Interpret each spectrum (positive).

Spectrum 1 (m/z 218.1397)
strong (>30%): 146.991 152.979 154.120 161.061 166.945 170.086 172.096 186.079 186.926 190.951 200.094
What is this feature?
Tentative composition C10H20NO4+. This scan alone may not settle the call. RT 2.0 min.

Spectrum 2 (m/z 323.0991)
strong (>30%): 207.054 251.078 [C8H16N2O5P+ loss of C3H4O2] 277.095 [C10H18N2O5P+ loss of CH2O2]
medium (5-30%): 118.998 161.020 [C2H10O6P+] 166.161 181.043 233.072 237.884 278.102 295.105 [C10H20N2O6P+ loss of CO] 305.109 305.927 323.102 [precursor]
Best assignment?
Tentatively CC(C)(C)c1onc(OCP(=O)(O)O)c1CC(N)C(=O)O (C11H19N2O7P, [M+H]+). This scan alone may not settle the call. Estimated probability 0.53. RT 1.9 min.
Possible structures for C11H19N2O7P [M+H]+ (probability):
CC(C)(C)c1onc(OCP(=O)(O)O)c1CC(N)C(=O)O: 53%
not listed: 47%

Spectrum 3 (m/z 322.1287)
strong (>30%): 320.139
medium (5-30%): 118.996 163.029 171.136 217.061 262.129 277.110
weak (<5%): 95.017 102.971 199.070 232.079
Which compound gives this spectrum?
Tentative composition C17H16N5O2+. This scan alone may not settle the call. RT 2.2 min.

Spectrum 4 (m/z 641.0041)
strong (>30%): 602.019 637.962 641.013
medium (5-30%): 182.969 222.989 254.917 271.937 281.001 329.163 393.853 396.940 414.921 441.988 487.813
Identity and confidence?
Likely inorganic or metal-containing ion. Estimated probability 0.65. RT 1.0 min.

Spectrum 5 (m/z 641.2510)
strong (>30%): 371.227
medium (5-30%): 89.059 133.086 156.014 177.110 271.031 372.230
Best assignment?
Small ions: 133.086 C6H13O3+, 89.059 C4H9O2+. Commonly read as 133.086 (polyethylene glycol unit), though other structures fit. No formula scored well. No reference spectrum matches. RT 2.5 min.

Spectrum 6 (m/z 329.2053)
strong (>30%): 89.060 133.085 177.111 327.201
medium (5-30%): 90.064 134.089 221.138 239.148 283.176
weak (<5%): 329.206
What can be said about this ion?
Small ions: 133.085 C6H13O3+, 89.060 C4H9O2+. Commonly read as 133.085 (polyethylene glycol unit), 89.060 (polyethylene glycol unit), though other structures fit. No formula scored well. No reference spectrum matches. RT 2.4 min.

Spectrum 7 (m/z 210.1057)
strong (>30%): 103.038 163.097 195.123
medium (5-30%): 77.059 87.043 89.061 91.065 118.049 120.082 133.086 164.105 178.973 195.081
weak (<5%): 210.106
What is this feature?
Small ions: 118.049 C4H8NO3+, 77.059 C3H9O2+. No formula scored well. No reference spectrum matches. RT 1.3 min.

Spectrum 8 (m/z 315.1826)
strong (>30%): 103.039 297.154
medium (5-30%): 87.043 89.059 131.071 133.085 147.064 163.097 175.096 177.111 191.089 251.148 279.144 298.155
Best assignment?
Likely magnesium adduct ion: MgC15H31O3S+. Estimated probability 0.50. RT 2.2 min.

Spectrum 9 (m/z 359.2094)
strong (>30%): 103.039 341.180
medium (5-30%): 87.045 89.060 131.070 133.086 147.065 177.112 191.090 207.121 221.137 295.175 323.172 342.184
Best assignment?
Likely magnesium adduct ion: MgC17H35O4S+. Estimated probability 0.81. RT 2.4 min.

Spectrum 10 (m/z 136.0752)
strong (>30%): 91.054 [C7H7+ loss of CH3NO] 136.076 [precursor]
medium (5-30%): 78.998 81.072 107.048 [C7H7O+ loss of CH3N] 118.065 [C8H8N+ loss of H2O] 119.048 [C8H7O+ loss of NH3] 120.048 128.002 132.020
weak (<5%): 109.066
What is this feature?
Ion formula C8H10NO+; adduct and structure open. This scan alone may not settle the call. Estimated probability 0.98. RT 0.5 min.

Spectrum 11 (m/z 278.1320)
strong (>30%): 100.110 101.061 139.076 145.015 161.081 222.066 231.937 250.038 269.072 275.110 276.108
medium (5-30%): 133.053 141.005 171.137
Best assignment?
Tentative composition C14H20N3OS+. This ion alone may not settle the call. RT 1.9 min.

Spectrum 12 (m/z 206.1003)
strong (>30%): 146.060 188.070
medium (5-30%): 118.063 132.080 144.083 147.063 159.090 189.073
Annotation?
[M+H]+ of C11H12N2O2, probably Tryptophan, NC(Cc1c[nH]c2ccccc12)C(=O)O. Likely class: Indoles and derivatives. The selected precursor is its M+1 isotope peak. Estimated probability 0.79. RT 1.7 min.

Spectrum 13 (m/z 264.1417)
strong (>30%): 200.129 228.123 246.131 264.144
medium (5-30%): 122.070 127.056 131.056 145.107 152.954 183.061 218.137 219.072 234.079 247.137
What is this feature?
Losses from the precursor: H2O to 246.131, CH2O2 to 218.137. Small ions: 122.070 C6H8N3+. No formula scored well. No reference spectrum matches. RT 0.6 min.

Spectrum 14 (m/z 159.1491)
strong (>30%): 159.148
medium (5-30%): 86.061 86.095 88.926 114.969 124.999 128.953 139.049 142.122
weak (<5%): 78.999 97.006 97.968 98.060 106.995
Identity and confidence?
Likely formula C8H18N2O ([M+H]+, ion C8H19N2O+). RT 0.6 min.

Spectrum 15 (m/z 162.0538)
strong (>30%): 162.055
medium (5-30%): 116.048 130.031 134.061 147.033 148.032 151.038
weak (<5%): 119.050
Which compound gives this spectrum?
Ion formula C9H8NO2+; adduct and structure open. This scan alone may not settle the call. RT 0.7 min.

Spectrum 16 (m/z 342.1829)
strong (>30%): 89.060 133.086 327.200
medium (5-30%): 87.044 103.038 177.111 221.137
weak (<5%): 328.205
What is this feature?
Likely magnesium adduct ion: MgC18H28N3S+. Estimated probability 0.64. RT 2.4 min.

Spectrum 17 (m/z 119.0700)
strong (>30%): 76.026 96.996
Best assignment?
Tentative composition C5H11O3+. This scan alone may not settle the call. RT 0.6 min.

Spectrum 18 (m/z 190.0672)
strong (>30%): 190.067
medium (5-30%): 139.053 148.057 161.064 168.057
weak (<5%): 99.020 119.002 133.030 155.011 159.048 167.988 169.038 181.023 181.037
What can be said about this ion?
Losses from the precursor: C2H2O to 148.057. No formula scored well. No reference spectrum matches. RT 2.4 min.

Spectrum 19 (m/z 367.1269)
strong (>30%): 321.122 [C19H17N2O3+ loss of CH2O2]
medium (5-30%): 163.025 189.043 207.054 [C13H7N2O+] 233.070 [C15H9N2O+] 277.094 [C14H15NO5+•] 322.127 365.181
weak (<5%): 249.150 251.077 321.042 323.127 349.014 365.153
What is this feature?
Tentative composition C20H19N2O5+. This scan alone may not settle the call. Estimated probability 0.76. RT 2.2 min.

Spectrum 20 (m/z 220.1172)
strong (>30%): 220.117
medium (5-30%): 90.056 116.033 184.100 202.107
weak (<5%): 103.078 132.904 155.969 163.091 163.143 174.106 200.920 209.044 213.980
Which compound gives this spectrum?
Ion formula C9H18NO5+; adduct and structure open. RT 1.1 min.

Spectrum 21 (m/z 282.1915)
strong (>30%): 132.101 [C6H14NO2+]
medium (5-30%): 86.096 [C5H12N+] 133.105
weak (<5%): 192.964
What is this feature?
Tentative composition C12H28NO6+. This scan alone may not settle the call. Estimated probability 0.73. RT 0.5 min.
Possible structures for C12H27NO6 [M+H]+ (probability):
OCCOCCOCCOCCN(CCO)CCO: 12%
OCCOCCNCCOCCOCCOCCO: 4%
not listed: 84%

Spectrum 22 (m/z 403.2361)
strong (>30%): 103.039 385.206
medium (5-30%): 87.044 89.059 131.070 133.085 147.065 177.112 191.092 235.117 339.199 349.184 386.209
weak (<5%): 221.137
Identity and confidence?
Likely magnesium adduct ion: MgC14H36N4O6Na+. Estimated probability 0.73. RT 2.5 min.

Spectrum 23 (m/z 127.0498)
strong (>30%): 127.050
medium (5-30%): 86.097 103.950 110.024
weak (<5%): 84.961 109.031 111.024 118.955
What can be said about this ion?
Ion formula C5H7N2O2+; adduct and structure open. This scan alone may not settle the call. RT 0.6 min.

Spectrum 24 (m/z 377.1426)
strong (>30%): 377.142 [precursor]
medium (5-30%): 319.135 [C12H24NaO8+ loss of C2H2O2]
weak (<5%): 79.053 [C6H7+] 149.010 167.026 179.177 200.172 222.897 233.148 261.130 [C10H22NaO6+] 284.119 301.154 348.696 363.418
What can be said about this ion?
Tentative composition C14H26NaO10+. This scan alone may not settle the call. Estimated probability 0.90. RT 2.4 min.

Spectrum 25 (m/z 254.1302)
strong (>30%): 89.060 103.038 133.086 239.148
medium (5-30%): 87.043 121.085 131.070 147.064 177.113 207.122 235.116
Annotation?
No formula scored well. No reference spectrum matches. RT 2.0 min.

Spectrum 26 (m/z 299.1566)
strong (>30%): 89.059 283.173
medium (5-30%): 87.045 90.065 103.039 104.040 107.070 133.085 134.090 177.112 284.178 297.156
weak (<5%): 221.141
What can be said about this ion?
Small ions: 107.070 C4H11O3+, 103.039 C4H7O3+, 89.059 C4H9O2+. Commonly read as 89.059 (polyethylene glycol unit), though other structures fit. No formula scored well. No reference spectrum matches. RT 2.2 min.

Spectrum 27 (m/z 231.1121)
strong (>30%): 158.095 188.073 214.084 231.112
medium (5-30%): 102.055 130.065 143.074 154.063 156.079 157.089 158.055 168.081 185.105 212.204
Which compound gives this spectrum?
Ion formula C13H15N2O2+; adduct and structure open. This scan alone may not settle the call. RT 2.3 min.

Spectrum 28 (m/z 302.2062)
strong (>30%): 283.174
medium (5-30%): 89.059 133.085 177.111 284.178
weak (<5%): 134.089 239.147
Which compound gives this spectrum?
Likely magnesium adduct ion: MgC16H31O2Na+. Estimated probability 0.53. RT 2.2 min.

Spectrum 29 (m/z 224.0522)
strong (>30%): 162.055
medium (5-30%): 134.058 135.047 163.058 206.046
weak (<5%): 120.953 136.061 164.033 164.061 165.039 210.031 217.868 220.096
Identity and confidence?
Formula candidates: C8H9F3NO3+ (score 0.08, explains 36%). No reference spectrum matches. RT 0.8 min.

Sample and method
Sample origin: Homo sapiens
Acquired on: maXis impact HD
Preparation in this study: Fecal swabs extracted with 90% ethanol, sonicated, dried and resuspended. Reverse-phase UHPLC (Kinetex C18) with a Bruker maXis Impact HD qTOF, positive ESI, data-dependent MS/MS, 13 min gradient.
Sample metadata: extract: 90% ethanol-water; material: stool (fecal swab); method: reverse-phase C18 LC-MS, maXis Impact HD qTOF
Title: American Gut Phase 1 - Metabolomics
Accession: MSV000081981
